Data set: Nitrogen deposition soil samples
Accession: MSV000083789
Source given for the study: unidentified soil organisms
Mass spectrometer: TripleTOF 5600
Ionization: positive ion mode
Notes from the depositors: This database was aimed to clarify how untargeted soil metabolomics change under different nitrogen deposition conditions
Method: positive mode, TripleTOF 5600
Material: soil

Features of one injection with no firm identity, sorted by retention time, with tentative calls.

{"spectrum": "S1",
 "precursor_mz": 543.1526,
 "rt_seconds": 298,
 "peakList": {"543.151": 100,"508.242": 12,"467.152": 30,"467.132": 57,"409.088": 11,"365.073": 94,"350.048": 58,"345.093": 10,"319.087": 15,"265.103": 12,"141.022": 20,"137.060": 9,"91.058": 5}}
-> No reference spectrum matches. Formula candidates: C28H31O7S2+, score 0.10.

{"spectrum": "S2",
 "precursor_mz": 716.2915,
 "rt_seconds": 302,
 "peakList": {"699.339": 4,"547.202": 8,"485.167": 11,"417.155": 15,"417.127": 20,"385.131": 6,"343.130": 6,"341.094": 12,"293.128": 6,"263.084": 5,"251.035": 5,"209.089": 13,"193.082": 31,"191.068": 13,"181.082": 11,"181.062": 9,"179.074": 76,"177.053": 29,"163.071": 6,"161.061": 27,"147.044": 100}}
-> Assigned ions: 177.053 C10H9O3+, 147.044 C9H7O2+. Tentative composition C36H46NO14+. (p = 0.50)

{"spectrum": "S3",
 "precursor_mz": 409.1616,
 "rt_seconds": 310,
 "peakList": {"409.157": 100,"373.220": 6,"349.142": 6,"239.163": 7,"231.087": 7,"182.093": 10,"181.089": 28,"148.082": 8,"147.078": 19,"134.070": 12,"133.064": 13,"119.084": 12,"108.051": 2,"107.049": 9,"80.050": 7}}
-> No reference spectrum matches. No formula scored well. Neutral losses: C2H4O2 to 349.142. Low-mass fragments fit 80.050 C5H6N+.

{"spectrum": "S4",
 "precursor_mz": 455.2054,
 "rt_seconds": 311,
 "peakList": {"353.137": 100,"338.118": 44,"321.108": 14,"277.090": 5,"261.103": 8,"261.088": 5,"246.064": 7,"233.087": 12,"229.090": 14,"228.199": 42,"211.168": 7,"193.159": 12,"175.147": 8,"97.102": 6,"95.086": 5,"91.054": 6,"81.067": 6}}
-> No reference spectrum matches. No formula scored well. Low-mass fragments fit 97.102 C7H13+, 95.086 C7H11+.

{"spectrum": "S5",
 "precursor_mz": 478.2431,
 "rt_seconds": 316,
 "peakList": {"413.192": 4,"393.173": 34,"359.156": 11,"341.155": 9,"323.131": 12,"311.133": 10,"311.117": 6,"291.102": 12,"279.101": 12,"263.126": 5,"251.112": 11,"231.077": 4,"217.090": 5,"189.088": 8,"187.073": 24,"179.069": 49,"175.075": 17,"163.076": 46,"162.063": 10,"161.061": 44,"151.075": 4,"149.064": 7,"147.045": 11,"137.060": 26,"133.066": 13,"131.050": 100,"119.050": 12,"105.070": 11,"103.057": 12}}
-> Peaks explained: 179.069 C10H11O3+, 175.075 C11H11O2+, 163.076 C10H11O2+, 161.061 C10H9O2+, 137.060 C8H9O2+, 131.050 C9H7O+. Tentative composition C25H36NO8+. (p = 0.66)

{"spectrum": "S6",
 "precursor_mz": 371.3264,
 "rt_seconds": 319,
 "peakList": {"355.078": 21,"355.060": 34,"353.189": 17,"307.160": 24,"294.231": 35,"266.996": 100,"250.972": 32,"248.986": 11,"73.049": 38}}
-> Likely siloxane background ion. A better scan would help confirm this. (p = 0.93)

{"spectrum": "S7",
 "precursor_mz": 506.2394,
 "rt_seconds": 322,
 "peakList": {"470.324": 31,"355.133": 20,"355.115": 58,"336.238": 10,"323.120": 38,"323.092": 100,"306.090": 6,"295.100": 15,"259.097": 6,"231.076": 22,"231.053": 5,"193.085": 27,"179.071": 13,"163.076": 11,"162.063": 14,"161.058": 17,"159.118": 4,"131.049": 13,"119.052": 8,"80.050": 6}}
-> Tentative composition C26H36NO9+. Another ion of the same compound would help confirm this. Some main peaks are unassigned, so the spectrum may be mixed.

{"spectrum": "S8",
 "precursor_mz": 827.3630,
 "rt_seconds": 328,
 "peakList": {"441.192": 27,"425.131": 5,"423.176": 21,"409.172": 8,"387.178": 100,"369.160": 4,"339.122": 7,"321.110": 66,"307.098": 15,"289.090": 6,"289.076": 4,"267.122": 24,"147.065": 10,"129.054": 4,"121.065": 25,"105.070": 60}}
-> Peaks explained: 121.065 C8H9O+, 105.070 C8H9+. Tentative composition C44H55N6O6S2+. (p = 0.51)

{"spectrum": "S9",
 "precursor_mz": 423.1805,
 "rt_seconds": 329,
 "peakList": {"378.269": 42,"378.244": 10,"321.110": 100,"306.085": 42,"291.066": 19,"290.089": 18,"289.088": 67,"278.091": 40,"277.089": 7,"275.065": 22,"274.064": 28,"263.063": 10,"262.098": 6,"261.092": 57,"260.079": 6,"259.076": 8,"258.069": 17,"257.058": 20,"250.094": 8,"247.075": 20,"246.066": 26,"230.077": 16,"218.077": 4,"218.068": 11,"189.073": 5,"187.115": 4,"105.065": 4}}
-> Fragment formulas: 321.110 C20H17O4+, 289.088 C19H13O3+. Likely formula C25H26O6 ([M+H]+, ion C25H27O6+). (p = 0.72)

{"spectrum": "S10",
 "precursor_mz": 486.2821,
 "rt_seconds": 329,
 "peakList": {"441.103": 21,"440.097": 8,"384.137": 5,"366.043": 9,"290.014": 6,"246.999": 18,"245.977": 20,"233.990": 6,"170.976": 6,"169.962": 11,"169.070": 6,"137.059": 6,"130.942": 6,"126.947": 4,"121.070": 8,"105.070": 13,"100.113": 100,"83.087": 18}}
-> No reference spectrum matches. No formula scored well. Low-mass fragments fit 105.070 C8H9+, 100.113 C6H14N+.

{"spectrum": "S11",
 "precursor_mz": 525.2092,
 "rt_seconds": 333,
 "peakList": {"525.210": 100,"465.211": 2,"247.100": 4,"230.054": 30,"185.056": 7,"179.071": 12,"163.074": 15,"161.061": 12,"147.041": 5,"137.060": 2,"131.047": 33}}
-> Likely formula C27H34O9 ([M+Na]+, ion C27H34NaO9+). Another ion of the same compound would help confirm this. (p = 0.90)

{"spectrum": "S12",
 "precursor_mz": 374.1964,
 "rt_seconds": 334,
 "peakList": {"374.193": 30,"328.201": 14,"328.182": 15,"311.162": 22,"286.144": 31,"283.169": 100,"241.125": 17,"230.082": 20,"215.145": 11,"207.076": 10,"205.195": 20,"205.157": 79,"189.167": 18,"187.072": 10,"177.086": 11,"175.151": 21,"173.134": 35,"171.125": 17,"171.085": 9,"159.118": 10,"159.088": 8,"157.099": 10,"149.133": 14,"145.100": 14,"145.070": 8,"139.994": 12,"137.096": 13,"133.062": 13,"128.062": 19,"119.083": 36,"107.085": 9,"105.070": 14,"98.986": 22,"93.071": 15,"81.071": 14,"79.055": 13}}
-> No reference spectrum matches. No formula scored well. Low-mass fragments fit 149.133 C11H17+, 105.070 C8H9+, 93.071 C7H9+, 81.071 C6H9+, 79.055 C6H7+.

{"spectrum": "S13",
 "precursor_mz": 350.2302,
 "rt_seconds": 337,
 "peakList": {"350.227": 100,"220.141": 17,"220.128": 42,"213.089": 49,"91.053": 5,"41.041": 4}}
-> Tentative composition C18H33NNaO4+. Another ion of the same compound would help confirm this.

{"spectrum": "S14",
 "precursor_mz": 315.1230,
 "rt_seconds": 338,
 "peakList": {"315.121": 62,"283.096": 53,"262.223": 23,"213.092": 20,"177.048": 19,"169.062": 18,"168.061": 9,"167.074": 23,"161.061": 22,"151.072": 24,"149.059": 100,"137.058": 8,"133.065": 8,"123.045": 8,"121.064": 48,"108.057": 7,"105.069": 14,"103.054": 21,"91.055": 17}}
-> Peaks explained: 283.096 C17H15O4+, 149.059 C9H9O2+, 121.064 C8H9O+, 103.054 C8H7+. Likely formula C18H18O5 ([M+H]+, ion C18H19O5+). (p = 0.86).
Ranked candidates for C18H18O5 [M+H]+: 0.12 COc1ccc2c(c1)OC1c3cc(OC)c(OC)cc3OCC21; 0.08 3,9,10-trimethoxypterocarpan, COc1ccc2c(c1)OCC1c3ccc(OC)c(OC)c3OC21; 0.80 none of these

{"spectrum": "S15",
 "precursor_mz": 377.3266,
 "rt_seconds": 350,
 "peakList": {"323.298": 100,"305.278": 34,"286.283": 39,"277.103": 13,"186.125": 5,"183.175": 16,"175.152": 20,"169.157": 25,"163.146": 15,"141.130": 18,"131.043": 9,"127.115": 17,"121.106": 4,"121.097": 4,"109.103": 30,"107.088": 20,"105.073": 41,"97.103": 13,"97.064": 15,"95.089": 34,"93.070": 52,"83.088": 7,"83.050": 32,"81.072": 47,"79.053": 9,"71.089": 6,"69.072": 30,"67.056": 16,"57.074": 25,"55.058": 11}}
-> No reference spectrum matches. No formula scored well. Low-mass fragments fit 93.070 C7H9+, 67.056 C5H7+.

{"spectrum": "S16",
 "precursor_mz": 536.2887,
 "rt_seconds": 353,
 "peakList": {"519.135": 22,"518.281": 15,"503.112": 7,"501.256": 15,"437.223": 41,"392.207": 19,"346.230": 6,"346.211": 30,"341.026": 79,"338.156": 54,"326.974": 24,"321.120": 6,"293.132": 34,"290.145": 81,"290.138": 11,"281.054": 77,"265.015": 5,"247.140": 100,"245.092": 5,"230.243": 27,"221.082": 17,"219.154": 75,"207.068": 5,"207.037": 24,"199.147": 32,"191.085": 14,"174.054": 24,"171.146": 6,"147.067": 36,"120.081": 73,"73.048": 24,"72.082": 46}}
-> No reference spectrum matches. No formula scored well. Neutral losses: H2O to 518.281. Low-mass fragments fit 120.081 C8H10N+, 72.082 C4H10N+. Possible markers: 120.081 (phenylalanine immonium).
